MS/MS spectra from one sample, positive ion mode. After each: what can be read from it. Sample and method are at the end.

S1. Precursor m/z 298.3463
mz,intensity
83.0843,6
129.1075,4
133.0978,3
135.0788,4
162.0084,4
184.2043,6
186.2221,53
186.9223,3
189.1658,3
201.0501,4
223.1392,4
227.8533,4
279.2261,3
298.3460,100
Tentative composition C20H44N+. (p = 0.84). tR 5.8 min.
Peak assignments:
298.3460 C20H44N+ (precursor)
186.2221 C12H28N+

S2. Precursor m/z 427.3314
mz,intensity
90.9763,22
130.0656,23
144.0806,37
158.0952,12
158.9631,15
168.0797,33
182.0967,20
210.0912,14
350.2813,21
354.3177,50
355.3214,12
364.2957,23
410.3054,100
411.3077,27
Tentative composition C27H43N2O2+. This scan alone may not settle the call. tR 6.4 min.

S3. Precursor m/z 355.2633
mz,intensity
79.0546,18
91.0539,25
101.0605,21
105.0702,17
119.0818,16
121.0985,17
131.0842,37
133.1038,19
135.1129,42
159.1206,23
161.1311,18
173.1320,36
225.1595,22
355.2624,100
Composition C24H35O2+; not identified further. tR 5.7 min.

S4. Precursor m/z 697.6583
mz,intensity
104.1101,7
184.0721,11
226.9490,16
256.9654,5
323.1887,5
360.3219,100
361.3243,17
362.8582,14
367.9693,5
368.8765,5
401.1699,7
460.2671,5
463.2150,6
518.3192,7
Composition C44H86N2NaO2+; not identified further. This scan alone may not settle the call. (p = 0.97). tR 6.4 min.
Peak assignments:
360.3219 C22H43NNaO+

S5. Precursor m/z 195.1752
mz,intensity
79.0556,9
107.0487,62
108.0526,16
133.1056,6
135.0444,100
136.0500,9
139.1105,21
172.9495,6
Ion C13H23O+, likely [M+H]+ of C13H22O; structure open. Much of the strong signal is not assigned to this ion. tR 6.2 min.

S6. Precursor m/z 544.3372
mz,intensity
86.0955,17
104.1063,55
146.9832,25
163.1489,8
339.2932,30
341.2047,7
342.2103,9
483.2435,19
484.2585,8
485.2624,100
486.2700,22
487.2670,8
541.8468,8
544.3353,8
Ion C26H52NNaO7P+, likely [M+Na]+ of C26H52NO7P; structure open. (p = 0.82). tR 6.3 min.
Peak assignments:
544.3353 C26H52NNaO7P+ (precursor)
485.2624 C23H43NaO7P+
339.2932 C24H37N+•
163.1489 C12H19+
146.9832 C4H4O4P+
104.1063 C5H14NO+
86.0955 C5H12N+

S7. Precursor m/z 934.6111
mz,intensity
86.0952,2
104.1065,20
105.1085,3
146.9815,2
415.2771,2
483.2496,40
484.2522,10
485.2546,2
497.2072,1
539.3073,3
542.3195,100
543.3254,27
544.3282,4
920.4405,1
Tentative composition C50H90NNaO11P+. This ion alone may not settle the call. (p = 0.63). tR 6.0 min.
Peak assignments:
542.3195 C26H50NNaO7P+
104.1065 C5H14NO+

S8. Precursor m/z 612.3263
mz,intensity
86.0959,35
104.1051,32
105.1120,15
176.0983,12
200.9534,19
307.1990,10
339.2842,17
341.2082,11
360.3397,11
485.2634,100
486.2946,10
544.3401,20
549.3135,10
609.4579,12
Fragments with one fitting formula: 86.0959 C5H12N+. No confident formula. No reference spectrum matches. tR 6.4 min.

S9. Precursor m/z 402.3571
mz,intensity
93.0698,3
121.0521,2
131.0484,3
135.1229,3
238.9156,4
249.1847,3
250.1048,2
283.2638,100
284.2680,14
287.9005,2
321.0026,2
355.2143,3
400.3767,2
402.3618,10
Tentative composition C23H48NO4+. This scan alone may not settle the call. (p = 0.75). tR 6.1 min.
Peak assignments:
402.3618 C23H48NO4+ (precursor)
283.2638 C18H35O2+
Ranked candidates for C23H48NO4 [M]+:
0.21 2-hexadecanoyloxyethyl-bis(2-hydroxyethyl)-methylazanium, CCCCCCCCCCCCCCCC(=O)OCC[N+](C)(CCO)CCO
0.79 other

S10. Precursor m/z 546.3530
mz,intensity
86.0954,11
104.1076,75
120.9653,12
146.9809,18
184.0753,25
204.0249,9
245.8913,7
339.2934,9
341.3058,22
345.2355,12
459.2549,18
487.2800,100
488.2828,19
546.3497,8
Likely the lipid LPC 18:0 (C26H54NO7P, [M+Na]+). (p = 0.76). tR 6.6 min.
Peak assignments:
546.3497 C26H54NNaO7P+ (precursor)
487.2800 C23H45NaO7P+
341.3058 C21H41O3+
184.0753 C12H10NO+
146.9809 C2H5NaO4P+
104.1076 C5H14NO+

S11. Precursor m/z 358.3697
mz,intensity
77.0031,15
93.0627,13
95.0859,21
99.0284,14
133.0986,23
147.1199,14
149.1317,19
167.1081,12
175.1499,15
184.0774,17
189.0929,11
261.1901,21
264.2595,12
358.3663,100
Tentative composition C22H48NO2+. This scan alone may not settle the call. tR 6.3 min.

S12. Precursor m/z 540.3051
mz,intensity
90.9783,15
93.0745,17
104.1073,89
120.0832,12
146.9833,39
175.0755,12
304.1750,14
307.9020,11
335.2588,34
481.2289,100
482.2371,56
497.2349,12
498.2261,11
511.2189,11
Tentative composition C26H48NNaO7P+. tR 5.7 min.

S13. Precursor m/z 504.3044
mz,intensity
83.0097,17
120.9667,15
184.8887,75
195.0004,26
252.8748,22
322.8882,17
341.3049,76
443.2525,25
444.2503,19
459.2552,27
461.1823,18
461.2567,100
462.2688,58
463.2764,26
Tentative composition C23H48NNaO7P+. tR 6.6 min.

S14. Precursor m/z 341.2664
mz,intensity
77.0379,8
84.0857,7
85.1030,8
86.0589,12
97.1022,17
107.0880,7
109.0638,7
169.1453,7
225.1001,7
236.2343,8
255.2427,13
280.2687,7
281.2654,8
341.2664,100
Tentative composition C20H37O4+. This scan alone may not settle the call. tR 6.7 min.

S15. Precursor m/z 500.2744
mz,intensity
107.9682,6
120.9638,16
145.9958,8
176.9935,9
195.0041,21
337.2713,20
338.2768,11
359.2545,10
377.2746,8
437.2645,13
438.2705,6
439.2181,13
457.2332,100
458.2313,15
Likely the lipid LPE 18:2 (C23H44NO7P, [M+Na]+). This scan alone may not settle the call. (p = 0.71). tR 6.0 min.
Peak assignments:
457.2332 C21H39NaO7P+
359.2545 C21H36NaO3+
337.2713 C19H38NaO3+

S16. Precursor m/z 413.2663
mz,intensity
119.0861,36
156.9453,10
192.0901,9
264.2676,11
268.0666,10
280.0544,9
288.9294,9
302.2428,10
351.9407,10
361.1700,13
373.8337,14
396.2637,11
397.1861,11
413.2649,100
Tentative composition C24H38NaO4+. This scan alone may not settle the call. tR 5.7 min.

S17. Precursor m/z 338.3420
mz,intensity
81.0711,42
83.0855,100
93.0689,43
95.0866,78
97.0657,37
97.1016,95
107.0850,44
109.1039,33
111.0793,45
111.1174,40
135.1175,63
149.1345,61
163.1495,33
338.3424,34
Ion C22H44NO+, likely [M+H]+ of C22H43NO; structure open. Likely class: Fatty Acyls. (p = 0.96). tR 6.4 min.
Peak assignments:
338.3424 C22H44NO+ (precursor)
135.1175 C10H15+
111.1174 C8H15+
107.0850 C8H11+
97.1016 C7H13+
97.0657 C6H9O+
93.0689 C7H9+
83.0855 C6H11+

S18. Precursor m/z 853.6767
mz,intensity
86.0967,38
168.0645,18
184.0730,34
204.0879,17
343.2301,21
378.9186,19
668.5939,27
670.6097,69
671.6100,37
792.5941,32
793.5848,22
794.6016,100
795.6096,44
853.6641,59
Ion C47H95N2NaO7P+, likely [M+Na]+ of C47H95N2O7P; structure open. (p = 0.86). tR 6.7 min.
Peak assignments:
794.6016 C44H86NNaO7P+
86.0967 C5H12N+

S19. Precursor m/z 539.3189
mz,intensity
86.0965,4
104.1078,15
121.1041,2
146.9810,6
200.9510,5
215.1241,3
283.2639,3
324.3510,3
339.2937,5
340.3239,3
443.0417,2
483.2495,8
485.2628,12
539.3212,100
Fragments with one fitting formula: 104.1078 C5H14NO+, 86.0965 C5H12N+. No confident formula. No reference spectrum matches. tR 6.4 min.

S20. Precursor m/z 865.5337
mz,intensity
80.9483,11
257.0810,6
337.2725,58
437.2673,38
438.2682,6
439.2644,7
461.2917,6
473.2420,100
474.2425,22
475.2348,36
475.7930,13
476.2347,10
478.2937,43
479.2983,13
Tentatively the lipid PS 40:8;O (C46H74NO11P, [M+NH4]+). (p = 0.58). tR 6.0 min.
Peak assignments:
337.2725 C21H37O3+
257.0810 C15H13O4+

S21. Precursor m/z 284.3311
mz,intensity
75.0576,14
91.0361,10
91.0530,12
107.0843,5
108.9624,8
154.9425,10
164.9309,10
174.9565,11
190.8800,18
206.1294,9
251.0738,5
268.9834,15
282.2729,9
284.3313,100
Tentative composition C19H42N+. This scan alone may not settle the call. tR 6.2 min.

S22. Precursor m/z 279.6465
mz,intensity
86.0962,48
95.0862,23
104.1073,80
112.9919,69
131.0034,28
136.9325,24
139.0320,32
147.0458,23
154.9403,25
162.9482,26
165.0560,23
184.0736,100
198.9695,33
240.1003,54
No confident formula. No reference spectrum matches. tR 6.1 min.

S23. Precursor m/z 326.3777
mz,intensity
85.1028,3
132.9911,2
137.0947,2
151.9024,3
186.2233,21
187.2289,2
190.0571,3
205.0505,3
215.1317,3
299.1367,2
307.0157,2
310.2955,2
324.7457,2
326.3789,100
Tentative composition C22H48N+. tR 6.3 min.

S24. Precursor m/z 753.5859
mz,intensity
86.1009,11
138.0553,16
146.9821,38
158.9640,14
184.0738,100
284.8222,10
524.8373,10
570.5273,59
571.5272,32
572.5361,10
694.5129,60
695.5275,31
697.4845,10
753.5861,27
Tentative composition C41H83N2NaO6P+. (p = 0.58). tR 6.6 min.
Peak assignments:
753.5861 C41H83N2NaO6P+ (precursor)
694.5129 C38H74NNaO6P+
572.5361 C36H71NNaO2+
146.9821 C2H5NaO4P+
138.0553 C7H8NO2+

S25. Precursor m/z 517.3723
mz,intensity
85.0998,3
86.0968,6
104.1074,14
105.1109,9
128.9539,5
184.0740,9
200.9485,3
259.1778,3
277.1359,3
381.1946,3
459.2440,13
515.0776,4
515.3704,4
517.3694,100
Fragments with one fitting formula: 104.1074 C5H14NO+, 86.0968 C5H12N+. No confident formula. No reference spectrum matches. tR 6.7 min.

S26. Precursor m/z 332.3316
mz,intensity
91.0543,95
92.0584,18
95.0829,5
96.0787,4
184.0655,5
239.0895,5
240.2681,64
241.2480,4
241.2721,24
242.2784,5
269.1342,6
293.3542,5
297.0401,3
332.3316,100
[M]+ of C23H42N; a weak lead is Benzyl-dimethyl-tetradecylammonium, CCCCCCCCCCCCCC[N+](C)(C)Cc1ccccc1 or something close to it. This scan alone may not settle the call. (p = 0.59). tR 6.2 min.
Peak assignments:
332.3316 C23H42N+ (precursor)
240.2681 C16H34N+
91.0543 C7H7+
Ranked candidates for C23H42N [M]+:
0.59 Benzyl-dimethyl-tetradecylammonium, CCCCCCCCCCCCCC[N+](C)(C)Cc1ccccc1
0.04 benzyl-ethyl-methyl-tridecylazanium, CCCCCCCCCCCCC[N+](C)(CC)Cc1ccccc1
0.37 other

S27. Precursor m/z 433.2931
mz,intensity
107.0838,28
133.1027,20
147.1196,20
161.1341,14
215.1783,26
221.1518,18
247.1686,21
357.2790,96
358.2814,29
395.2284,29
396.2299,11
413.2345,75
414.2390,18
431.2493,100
Composition C24H42NaO5+; not identified further. This ion alone may not settle the call. Much of the strong signal is not assigned to this ion. tR 6.0 min.

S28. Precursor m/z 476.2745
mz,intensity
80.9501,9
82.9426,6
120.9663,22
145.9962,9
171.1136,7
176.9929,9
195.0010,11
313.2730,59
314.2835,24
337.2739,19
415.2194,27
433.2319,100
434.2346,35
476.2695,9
Likely the lipid LPE 16:0 (C21H44NO7P, [M+Na]+). This scan alone may not settle the call. (p = 0.71). tR 6.2 min.
Peak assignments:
476.2695 C21H44NNaO7P+ (precursor)
433.2319 C19H39NaO7P+
313.2730 C19H37O3+
176.9929 C3H7NaO5P+

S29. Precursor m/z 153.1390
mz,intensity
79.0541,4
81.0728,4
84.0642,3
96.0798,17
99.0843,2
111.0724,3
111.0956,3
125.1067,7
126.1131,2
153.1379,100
Composition C9H17N2+; not identified further. Likely class: Azepanes. This scan alone may not settle the call. (p = 0.97). tR 6.8 min.
Peak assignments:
153.1379 C9H17N2+ (precursor)
125.1067 C7H13N2+
96.0798 C6H10N+
79.0541 C6H7+

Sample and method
Sample origin: Cutibacterium acnes
Mass spectrometer: maXis
Method: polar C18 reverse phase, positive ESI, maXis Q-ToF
Medium: fecal culture medium with bile salts
Extract: methanol
Strain: Propionibacterium acnes HL045PA1
Material: bacterial culture
Time: 72 h anaerobic incubation
Dataset: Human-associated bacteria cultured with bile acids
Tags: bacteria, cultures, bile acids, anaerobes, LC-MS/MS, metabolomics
